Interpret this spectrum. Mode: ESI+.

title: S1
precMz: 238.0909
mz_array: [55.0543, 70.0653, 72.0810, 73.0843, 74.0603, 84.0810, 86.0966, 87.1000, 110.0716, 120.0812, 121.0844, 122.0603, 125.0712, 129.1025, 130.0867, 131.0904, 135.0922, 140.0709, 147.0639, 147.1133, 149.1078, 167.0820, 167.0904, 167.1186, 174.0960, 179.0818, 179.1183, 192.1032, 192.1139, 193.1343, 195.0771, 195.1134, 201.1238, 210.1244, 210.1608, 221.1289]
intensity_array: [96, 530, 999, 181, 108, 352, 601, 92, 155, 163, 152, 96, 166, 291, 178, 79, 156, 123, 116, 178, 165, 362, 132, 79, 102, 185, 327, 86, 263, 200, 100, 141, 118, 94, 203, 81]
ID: Tentative composition C11H13N2O4+. The selected precursor is its M+1 isotope peak. Collision energy 30.

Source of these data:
Species: Bacteroides uniformis
Mass spectrometer: Thermo Orbitrap Exploris 480
Study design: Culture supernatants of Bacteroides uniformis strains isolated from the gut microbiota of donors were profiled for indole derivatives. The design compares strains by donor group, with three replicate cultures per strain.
Material: culture supernatant
Strain: strain C7
Medium: tryptic soy broth
Sample: chromatography: Reversed phase; CORTECS UPLC T3 (50 x 2.1mm, 1.6um); sample source: Human gut bacteria
Dataset: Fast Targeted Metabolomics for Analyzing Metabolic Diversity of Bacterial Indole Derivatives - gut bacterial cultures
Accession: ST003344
